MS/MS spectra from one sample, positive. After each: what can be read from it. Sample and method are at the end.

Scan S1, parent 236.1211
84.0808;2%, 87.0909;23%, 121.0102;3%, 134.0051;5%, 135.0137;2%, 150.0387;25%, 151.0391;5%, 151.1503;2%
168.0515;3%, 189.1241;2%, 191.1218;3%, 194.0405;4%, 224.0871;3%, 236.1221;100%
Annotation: Small ions: 84.0808 C5H10N+. Retention time: 2.7 min.

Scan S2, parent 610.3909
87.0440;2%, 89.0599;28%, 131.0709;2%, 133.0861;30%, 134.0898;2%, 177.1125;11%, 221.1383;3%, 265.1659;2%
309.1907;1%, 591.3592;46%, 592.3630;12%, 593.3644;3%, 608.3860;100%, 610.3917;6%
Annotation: Small ions: 133.0861 C6H13O3+, 89.0599 C4H9O2+. Retention time: 2.9 min.

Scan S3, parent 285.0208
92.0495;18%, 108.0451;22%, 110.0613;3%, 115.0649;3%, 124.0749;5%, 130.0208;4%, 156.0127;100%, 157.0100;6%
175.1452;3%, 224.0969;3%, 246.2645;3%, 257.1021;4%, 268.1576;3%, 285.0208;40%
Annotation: Composition C10H10ClN4O2S+; not identified further. A better scan would help confirm this. Retention time: 2.8 min.

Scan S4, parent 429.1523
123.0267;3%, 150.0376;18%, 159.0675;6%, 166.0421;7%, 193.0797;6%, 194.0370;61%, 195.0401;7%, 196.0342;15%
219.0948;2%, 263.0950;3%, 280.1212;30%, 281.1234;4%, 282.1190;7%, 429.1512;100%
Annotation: Tentatively CSc1ccccc1C(=N)N1CCN(CCc2cc3c(cc2Cl)NC(=O)C3)CC1 (C22H25ClN4OS, [M+H]+). Class: Indoles and derivatives. (p = 0.64). Retention time: 2.9 min.
Peak formulas, by exact mass: 123.0267: C7H7S+ | 150.0376: C8H8NS+ | 159.0675: C7H12ClN2+ | 196.0342: C13H8S+• | 280.1212: C14H19ClN3O+ | 429.1512: C22H26ClN4OS+ (precursor)
Chance of each structure for C22H25ClN4OS [M+H]+: CSc1ccccc1C(=N)N1CCN(CCc2cc3c(cc2Cl)NC(=O)C3)CC1 (0.64) | other (0.36)

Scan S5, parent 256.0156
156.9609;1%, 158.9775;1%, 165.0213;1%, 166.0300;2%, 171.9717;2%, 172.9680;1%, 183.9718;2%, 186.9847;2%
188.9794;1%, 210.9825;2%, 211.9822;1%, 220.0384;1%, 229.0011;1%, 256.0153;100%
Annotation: Composition C9H8Cl2N5+; not identified further. A better scan would help confirm this. Retention time: 2.7 min.

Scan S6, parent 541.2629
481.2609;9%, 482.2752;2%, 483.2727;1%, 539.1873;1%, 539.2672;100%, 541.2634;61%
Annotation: Best ion formula, uncertain: C22H46KO12+. This ion alone may not settle the call. Some main peaks are unassigned, so the spectrum may be mixed. Retention time: 2.8 min.

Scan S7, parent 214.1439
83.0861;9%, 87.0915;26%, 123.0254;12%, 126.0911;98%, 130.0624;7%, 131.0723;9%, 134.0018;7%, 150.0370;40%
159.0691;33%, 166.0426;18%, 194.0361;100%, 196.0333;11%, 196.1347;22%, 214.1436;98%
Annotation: Likely formula C11H19NO3 ([M+H]+, ion C11H20NO3+). Some main peaks are unassigned, so the spectrum may be mixed. Retention time: 2.7 min.

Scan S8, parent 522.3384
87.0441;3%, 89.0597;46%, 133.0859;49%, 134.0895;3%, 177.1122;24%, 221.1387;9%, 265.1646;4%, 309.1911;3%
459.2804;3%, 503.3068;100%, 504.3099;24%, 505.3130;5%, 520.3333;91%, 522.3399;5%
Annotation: Small ions: 133.0859 C6H13O3+, 89.0597 C4H9O2+. Retention time: 2.8 min.

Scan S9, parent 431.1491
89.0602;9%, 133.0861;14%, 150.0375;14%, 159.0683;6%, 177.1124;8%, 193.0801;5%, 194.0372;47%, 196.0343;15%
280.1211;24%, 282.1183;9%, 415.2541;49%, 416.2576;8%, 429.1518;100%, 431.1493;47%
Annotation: Small ions: 133.0861 C6H13O3+, 89.0602 C4H9O2+. Retention time: 2.6 min.

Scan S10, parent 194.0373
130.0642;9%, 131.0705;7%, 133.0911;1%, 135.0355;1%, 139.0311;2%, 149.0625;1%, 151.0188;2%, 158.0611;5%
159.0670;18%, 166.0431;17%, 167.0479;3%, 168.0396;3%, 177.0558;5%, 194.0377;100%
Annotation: Composition C10H9ClNO+; not identified further. A better scan would help confirm this. Retention time: 2.8 min.

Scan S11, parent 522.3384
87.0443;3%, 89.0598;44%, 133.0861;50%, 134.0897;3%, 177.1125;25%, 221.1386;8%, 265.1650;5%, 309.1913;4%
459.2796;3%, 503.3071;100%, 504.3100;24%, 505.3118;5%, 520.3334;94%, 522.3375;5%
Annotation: Small ions: 133.0861 C6H13O3+, 89.0598 C4H9O2+. Retention time: 2.8 min.

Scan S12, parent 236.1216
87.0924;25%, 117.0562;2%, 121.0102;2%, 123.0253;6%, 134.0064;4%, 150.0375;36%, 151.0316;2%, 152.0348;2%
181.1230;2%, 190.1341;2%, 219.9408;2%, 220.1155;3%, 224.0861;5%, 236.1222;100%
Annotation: Ranked ion formulas (unconfirmed): C12H18N3S+ 0.42. Retention time: 2.9 min.

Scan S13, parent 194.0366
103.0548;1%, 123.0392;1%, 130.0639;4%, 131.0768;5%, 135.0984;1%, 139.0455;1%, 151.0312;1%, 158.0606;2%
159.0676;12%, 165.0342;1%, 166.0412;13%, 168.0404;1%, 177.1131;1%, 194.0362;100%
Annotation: Likely formula C10H8ClNO ([M+H]+, ion C10H9ClNO+). (p = 0.73). Retention time: 2.9 min.
Peak formulas, by exact mass: 103.0548: C8H7+ (loss of C2H2ClNO) | 130.0639: C9H8N+ (loss of CHClO) | 151.0312: C9H8Cl+ (loss of HNCO) | 158.0606: C10H8NO+ (loss of HCl) | 159.0676: C10H9NO+• | 166.0412: C9H9ClN+ (loss of CO) | 194.0362: C10H9ClNO+ (precursor)

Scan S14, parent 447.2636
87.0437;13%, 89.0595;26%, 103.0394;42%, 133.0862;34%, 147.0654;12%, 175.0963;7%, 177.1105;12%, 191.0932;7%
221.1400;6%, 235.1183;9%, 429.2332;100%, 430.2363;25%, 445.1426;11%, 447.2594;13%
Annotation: Small ions: 133.0862 C6H13O3+, 103.0394 C4H7O3+, 89.0595 C4H9O2+, 87.0437 C4H7O2+. Retention time: 2.6 min.

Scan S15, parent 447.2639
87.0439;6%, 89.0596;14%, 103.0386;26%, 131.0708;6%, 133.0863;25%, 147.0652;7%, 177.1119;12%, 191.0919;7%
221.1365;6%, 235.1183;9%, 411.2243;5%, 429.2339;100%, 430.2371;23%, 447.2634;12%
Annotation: Small ions: 133.0863 C6H13O3+, 131.0708 C6H11O3+, 103.0386 C4H7O3+, 89.0596 C4H9O2+, 87.0439 C4H7O2+. Retention time: 2.6 min.

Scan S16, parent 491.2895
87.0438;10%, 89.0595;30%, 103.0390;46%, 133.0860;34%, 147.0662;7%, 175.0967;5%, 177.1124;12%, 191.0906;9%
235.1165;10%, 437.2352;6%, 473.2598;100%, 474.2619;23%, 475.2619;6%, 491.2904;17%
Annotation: Best ion formula, uncertain: C28H44O5P+. This spectrum alone may not be enough to confirm it. Retention time: 2.7 min.

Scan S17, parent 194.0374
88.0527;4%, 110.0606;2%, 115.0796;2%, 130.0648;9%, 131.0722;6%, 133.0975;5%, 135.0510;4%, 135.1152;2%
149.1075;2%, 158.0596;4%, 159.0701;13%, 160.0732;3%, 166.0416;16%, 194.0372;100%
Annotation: Mass differences fit CO to 166.0416, HCl to 158.0596. Small ions: 130.0648 C9H8N+. Retention time: 2.6 min.

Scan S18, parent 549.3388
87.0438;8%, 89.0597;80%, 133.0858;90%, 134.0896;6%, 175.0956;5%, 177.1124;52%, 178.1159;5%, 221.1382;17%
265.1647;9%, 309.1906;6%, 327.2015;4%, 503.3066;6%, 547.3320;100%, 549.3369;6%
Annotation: Best ion formula, uncertain: C24H51O13+. What was isolated is the M+2 isotope of that ion. (p = 0.61). Retention time: 2.9 min.

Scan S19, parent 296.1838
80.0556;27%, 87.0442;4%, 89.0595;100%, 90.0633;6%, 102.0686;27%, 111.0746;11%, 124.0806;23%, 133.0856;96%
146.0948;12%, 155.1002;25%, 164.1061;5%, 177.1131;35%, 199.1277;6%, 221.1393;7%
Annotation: Best ion formula, uncertain: C16H26NO4+. A better scan would help confirm this. (p = 0.71). Retention time: 2.9 min.
Peak formulas, by exact mass: 87.0442: C4H7O2+ | 164.1061: C10H14NO+

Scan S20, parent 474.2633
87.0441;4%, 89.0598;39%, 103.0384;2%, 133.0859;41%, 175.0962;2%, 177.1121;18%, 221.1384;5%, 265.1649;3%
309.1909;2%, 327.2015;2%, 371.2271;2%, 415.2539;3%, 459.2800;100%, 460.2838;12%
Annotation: Small ions: 133.0859 C6H13O3+, 89.0598 C4H9O2+. Retention time: 2.7 min.

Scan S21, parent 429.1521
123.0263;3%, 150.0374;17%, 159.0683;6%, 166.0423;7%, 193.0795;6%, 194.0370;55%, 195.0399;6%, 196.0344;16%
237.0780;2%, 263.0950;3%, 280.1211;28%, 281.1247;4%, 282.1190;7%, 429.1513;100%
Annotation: Tentatively CSc1ccccc1C(=N)N1CCN(CCc2cc3c(cc2Cl)NC(=O)C3)CC1 (C22H25ClN4OS, [M+H]+). (p = 0.64). Retention time: 2.9 min.
Peak formulas, by exact mass: 123.0263: C7H7S+ | 150.0374: C8H8NS+ | 159.0683: C7H12ClN2+ | 193.0795: C10H13N2S+ | 196.0344: C13H8S+• | 280.1211: C14H19ClN3O+ | 429.1513: C22H26ClN4OS+ (precursor)
Chance of each structure for C22H25ClN4OS [M+H]+: CSc1ccccc1C(=N)N1CCN(CCc2cc3c(cc2Cl)NC(=O)C3)CC1 (0.64) | other (0.36)

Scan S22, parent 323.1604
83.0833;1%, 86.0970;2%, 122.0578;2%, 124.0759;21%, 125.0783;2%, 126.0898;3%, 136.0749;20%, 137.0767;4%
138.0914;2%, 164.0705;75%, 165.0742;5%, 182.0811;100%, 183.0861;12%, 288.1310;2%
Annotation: Best ion formula, uncertain: C16H23N2O5+. (p = 0.51). Retention time: 2.8 min.
Peak formulas, by exact mass: 124.0759: C7H10NO+ | 136.0749: C8H10NO+ | 164.0705: C9H10NO2+ | 182.0811: C9H12NO3+

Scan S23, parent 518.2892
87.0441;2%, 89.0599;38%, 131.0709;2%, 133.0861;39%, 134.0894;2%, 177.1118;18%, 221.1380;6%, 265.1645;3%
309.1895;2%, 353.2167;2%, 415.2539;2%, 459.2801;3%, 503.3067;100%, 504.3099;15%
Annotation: Small ions: 133.0861 C6H13O3+, 89.0599 C4H9O2+. Retention time: 2.8 min.

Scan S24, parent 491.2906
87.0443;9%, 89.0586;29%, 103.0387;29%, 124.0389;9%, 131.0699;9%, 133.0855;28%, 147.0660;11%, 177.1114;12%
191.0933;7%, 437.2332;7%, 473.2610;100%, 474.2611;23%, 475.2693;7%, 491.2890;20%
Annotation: Best ion formula, uncertain: C28H44O5P+. This spectrum alone may not be enough to confirm it. Retention time: 2.8 min.

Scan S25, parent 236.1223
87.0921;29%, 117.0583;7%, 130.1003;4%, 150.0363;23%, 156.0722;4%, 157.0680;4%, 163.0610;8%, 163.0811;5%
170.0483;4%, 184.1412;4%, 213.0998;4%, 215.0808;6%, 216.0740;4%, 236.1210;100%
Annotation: Not annotated. Retention time: 2.6 min.

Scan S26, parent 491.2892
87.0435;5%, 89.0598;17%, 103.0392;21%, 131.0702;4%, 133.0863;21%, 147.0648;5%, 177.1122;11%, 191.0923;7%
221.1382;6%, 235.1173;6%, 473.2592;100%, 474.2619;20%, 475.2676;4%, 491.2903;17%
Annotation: Best ion formula, uncertain: C28H44O5P+. This spectrum alone may not be enough to confirm it. Retention time: 2.7 min.

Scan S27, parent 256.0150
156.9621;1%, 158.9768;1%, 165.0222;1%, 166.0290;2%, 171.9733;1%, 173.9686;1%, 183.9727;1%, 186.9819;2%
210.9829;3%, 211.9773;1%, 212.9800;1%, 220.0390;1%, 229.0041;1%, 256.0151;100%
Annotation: C9H7Cl2N5, seen as [M+H]+; assigned to lamotrigine, Nc1nnc(-c2cccc(Cl)c2Cl)c(N)n1. Retention time: 2.7 min.

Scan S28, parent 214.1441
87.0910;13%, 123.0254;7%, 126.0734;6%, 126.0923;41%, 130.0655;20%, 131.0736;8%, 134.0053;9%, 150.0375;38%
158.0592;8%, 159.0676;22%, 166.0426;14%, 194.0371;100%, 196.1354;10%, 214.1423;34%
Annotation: Likely formula C11H19NO3 ([M+H]+, ion C11H20NO3+). Some main peaks are unassigned, so the spectrum may be mixed. Retention time: 2.7 min.

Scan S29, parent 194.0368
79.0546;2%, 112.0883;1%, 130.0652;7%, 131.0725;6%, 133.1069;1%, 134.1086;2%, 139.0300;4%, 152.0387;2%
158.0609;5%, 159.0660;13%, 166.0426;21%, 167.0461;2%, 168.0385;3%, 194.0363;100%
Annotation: Mass differences fit CO to 166.0426, HCl to 158.0609. Small ions: 130.0652 C9H8N+, 79.0546 C6H7+. Retention time: 2.7 min.

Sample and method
Organism or sample type: Homo sapiens
Acquired on: maXis
Study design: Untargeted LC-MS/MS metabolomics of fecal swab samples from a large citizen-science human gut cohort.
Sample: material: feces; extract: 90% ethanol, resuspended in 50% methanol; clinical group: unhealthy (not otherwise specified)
Data set: AmericanGut3K dataset
